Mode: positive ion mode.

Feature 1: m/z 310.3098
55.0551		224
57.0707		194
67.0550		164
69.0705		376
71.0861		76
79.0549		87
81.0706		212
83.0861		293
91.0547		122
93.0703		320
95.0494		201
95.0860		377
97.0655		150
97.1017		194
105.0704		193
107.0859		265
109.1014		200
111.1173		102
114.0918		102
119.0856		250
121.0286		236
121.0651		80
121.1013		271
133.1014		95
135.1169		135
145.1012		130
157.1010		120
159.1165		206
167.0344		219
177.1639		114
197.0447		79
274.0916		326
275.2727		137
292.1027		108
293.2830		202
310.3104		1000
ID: Ion formula probably C20H40NO+. May be an in-source fragment. (p = 0.80). Retention 876 s.
Peak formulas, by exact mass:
55.0551 C4H7+
57.0707 C4H9+
67.0550 C5H7+
69.0705 C5H9+
71.0861 C5H11+
79.0549 C6H7+
81.0706 C6H9+
83.0861 C6H11+
91.0547 C7H7+
93.0703 C7H9+
95.0494 C6H7O+
95.0860 C7H11+
97.0655 C6H9O+
97.1017 C7H13+
105.0704 C8H9+
107.0859 C8H11+
109.1014 C8H13+
111.1173 C8H15+
114.0918 C6H12NO+
119.0856 C9H11+
121.1013 C9H13+
133.1014 C10H13+
135.1169 C10H15+
310.3104 C20H40NO+ (precursor)

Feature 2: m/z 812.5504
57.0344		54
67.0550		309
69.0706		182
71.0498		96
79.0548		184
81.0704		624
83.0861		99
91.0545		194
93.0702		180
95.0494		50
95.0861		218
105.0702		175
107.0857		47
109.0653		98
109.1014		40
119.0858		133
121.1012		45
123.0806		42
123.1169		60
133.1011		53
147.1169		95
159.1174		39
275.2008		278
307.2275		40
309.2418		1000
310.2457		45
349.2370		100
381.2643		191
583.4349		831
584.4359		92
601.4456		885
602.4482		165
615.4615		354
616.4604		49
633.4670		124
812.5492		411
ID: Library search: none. Formula: undetermined. By mass alone: 147.1169 C11H15+, 133.1011 C10H13+, 123.1169 C9H15+, 119.0858 C9H11+, 109.0653 C7H9O+, 105.0702 C8H9+, 95.0861 C7H11+, 95.0494 C6H7O+, 93.0702 C7H9+, 91.0545 C7H7+, 83.0861 C6H11+, 81.0704 C6H9+, 79.0548 C6H7+, 71.0498 C4H7O+. Retention 878 s.

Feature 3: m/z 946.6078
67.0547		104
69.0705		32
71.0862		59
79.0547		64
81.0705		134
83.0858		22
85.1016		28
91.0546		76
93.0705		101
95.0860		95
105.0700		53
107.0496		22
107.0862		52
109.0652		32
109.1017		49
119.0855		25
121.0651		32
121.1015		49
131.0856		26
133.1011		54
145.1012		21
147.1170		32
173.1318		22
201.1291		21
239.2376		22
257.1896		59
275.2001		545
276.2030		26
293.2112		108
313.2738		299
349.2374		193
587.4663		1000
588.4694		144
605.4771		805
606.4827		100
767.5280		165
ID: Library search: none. Formula: undetermined. By mass alone: 133.1011 C10H13+, 107.0862 C8H11+, 105.0700 C8H9+, 95.0860 C7H11+, 93.0705 C7H9+, 91.0546 C7H7+, 81.0705 C6H9+, 79.0547 C6H7+, 71.0862 C5H11+, 67.0547 C5H7+. Retention 879 s.

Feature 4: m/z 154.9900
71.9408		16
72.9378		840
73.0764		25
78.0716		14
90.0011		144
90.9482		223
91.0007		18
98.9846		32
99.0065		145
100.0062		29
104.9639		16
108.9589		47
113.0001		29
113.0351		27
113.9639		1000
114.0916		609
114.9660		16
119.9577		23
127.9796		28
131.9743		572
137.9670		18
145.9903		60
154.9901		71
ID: Likely iron adduct ion: FeC4H7N2O+. (p = 0.91). Retention 881 s.

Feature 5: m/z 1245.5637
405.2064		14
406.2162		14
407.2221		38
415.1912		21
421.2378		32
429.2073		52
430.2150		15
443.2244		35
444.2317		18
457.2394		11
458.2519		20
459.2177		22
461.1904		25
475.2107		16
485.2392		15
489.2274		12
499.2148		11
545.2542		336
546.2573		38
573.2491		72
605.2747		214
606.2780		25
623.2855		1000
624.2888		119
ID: Ion formula probably C72H77N8O12+. Much of the strong signal is not assigned to this ion. Retention 883 s.

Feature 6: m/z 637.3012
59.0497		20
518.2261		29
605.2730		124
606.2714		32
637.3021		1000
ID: Ion formula probably C37H41N4O6+. Retention 885 s.

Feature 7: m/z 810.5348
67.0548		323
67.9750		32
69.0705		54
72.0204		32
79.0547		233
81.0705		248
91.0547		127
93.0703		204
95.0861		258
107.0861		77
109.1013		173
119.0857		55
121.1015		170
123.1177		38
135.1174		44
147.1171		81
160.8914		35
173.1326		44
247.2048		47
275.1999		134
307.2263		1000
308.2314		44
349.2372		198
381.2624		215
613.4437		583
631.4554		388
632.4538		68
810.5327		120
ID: Ion formula probably C44H76NO12+. (p = 0.59). Retention 888 s.
Peak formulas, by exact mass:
67.0548 C5H7+
69.0705 C5H9+
79.0547 C6H7+
81.0705 C6H9+
91.0547 C7H7+
93.0703 C7H9+
95.0861 C7H11+
107.0861 C8H11+
109.1013 C8H13+
119.0857 C9H11+
121.1015 C9H13+
135.1174 C10H15+
147.1171 C11H15+
173.1326 C13H17+
307.2263 C19H31O3+
349.2372 C21H33O4+
632.4538 C37H62NO7+
810.5327 C44H76NO12+ (precursor)

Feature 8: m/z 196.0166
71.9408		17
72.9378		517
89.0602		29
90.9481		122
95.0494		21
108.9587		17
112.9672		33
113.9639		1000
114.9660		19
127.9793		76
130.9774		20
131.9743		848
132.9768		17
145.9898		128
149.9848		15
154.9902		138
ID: Likely inorganic or metal-containing ion. (p = 0.80). Retention 888 s.

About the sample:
This injection: run type: pooled QC
Dataset: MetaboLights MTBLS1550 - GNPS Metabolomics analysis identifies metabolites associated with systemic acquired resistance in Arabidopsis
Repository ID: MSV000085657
